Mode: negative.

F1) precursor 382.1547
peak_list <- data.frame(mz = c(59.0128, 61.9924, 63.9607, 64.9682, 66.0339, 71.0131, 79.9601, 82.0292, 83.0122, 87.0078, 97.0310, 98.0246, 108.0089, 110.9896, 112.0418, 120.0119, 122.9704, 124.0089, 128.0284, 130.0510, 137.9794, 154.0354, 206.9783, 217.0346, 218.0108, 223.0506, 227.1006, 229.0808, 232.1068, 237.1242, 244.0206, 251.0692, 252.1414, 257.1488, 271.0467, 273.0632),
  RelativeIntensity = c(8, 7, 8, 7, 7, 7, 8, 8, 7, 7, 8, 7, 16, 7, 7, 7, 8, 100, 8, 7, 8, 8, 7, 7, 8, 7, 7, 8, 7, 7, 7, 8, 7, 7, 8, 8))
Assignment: Small ions: 112.0418 C5H6NO2-, 87.0078 C3H3O3-, 71.0131 C3H3O2-, 59.0128 C2H3O2-. Observed at 323 s.

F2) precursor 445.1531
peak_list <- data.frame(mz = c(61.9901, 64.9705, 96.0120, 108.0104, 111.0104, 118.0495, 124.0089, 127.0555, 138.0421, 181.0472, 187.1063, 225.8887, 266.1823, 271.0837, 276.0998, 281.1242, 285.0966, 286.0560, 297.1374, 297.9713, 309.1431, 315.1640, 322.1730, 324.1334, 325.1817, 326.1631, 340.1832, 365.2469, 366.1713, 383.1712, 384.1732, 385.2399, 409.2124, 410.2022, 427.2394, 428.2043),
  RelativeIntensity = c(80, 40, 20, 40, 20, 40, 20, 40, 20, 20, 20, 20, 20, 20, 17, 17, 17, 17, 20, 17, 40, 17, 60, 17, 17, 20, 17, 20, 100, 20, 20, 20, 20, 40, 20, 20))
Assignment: Small ions: 111.0104 C5H3O3-. Formula candidates: C21H25N4O5S- 0.12. Observed at 324 s.

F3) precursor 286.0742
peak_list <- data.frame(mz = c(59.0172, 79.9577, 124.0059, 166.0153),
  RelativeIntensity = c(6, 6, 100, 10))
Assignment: Formula candidates: C12H16NO5S- 0.44. Observed at 327 s.

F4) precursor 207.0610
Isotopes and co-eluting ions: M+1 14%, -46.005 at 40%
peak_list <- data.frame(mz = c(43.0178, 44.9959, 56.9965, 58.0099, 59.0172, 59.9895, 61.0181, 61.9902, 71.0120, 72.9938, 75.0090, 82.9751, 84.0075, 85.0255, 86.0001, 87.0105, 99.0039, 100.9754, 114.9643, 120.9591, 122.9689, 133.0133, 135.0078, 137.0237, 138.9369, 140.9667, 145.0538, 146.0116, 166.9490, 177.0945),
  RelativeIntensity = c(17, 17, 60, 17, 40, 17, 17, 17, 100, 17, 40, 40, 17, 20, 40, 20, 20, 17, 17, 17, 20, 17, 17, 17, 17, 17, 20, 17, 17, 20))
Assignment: Small ions: 75.0090 C2H3O3-, 72.9938 C2HO3-, 43.0178 C2H3O-. Observed at 328 s.

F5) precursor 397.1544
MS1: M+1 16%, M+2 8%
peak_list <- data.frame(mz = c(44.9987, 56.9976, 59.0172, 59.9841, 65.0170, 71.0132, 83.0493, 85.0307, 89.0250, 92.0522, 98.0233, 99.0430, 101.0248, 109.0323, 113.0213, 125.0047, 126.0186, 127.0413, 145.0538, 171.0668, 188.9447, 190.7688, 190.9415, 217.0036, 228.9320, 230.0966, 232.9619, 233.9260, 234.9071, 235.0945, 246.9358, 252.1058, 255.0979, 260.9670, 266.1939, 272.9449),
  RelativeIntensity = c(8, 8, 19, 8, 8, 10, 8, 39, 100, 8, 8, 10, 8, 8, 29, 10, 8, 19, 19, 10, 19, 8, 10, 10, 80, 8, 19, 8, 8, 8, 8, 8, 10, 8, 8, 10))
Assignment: Small ions: 89.0250 C3H5O3-, 85.0307 C4H5O2-, 71.0132 C3H3O2-, 56.9976 C2HO2-. Possible markers: 89.0250 (lactate). Observed at 328 s.

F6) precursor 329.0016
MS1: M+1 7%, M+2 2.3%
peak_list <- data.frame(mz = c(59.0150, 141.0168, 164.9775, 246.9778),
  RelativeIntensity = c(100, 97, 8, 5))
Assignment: Small ions: 59.0150 C2H3O2-. Formula candidates: C7H10N2O11P- 0.48. Observed at 330 s.

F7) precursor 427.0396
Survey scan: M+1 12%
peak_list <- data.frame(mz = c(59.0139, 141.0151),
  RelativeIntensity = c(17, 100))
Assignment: Small ions: 59.0139 C2H3O2-. Formula candidates: C11H15N4O12S- 0.11. Observed at 330 s.

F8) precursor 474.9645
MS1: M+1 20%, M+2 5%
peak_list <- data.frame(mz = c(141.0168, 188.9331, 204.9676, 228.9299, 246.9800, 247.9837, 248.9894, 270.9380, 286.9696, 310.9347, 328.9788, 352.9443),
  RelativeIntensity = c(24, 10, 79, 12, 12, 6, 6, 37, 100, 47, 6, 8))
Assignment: Likely inorganic or metal-containing ion. Observed at 330 s.

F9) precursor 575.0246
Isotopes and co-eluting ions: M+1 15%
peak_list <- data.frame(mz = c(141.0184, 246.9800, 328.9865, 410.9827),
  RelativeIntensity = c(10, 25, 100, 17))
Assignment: Likely inorganic or metal-containing ion. Observed at 330 s.

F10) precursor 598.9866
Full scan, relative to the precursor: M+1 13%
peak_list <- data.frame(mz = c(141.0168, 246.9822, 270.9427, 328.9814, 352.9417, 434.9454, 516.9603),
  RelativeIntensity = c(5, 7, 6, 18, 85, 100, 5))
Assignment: Likely inorganic or metal-containing ion. Observed at 330 s.

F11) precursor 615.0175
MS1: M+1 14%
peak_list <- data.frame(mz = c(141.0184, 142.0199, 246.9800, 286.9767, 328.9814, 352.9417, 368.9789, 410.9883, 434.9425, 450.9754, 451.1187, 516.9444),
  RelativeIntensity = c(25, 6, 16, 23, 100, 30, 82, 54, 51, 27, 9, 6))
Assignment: Likely inorganic or metal-containing ion. A better scan would help confirm this. Observed at 330 s.

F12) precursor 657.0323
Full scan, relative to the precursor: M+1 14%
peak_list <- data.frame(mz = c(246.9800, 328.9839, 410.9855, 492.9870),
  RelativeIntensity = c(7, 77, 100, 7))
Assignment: Likely inorganic or metal-containing ion. Observed at 330 s.

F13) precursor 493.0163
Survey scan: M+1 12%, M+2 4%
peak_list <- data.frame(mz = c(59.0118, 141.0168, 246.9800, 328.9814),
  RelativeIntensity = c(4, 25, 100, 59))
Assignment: Likely inorganic or metal-containing ion. Observed at 330 s.

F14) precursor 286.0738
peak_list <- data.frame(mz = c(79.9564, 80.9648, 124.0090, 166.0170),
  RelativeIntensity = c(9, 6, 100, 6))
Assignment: Formula candidates: C12H16NO5S- 0.82. If right, neutral C12H17NO5S, [M-H]-. If C12H16NO5S-: assigned ions: 166.0170 C7H4NO4-, 124.0090 C2H6NO3S-, 80.9648 HO3S-. Observed at 331 s.

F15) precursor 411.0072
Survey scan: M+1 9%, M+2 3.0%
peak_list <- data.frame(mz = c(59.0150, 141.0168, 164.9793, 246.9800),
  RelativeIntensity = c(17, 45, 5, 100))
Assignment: Small ions: 59.0150 C2H3O2-. Formula candidates: C10H11N4O12S- 0.10. Observed at 331 s.

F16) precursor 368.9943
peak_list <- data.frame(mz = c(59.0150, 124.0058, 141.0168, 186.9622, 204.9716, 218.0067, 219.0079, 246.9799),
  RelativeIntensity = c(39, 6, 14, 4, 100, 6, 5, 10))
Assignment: Likely inorganic or metal-containing ion. Observed at 332 s.

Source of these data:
Source: Haliotis discus hannai
Acquired on: ABI Sciex 5600 TripleTOF
Method: negative ion mode, HILIC
Treatment: 31 °C acute heat for 3 hours
Acclimation: 30 °C for 62 days
Material: hepatopancreas
Sample metadata: chromatography: HILIC; Acquity UPLC BEH Amide (100 x 2.1mm, 1.7µm); heat exposure: group H exposure to 31°C for 3hours
Title: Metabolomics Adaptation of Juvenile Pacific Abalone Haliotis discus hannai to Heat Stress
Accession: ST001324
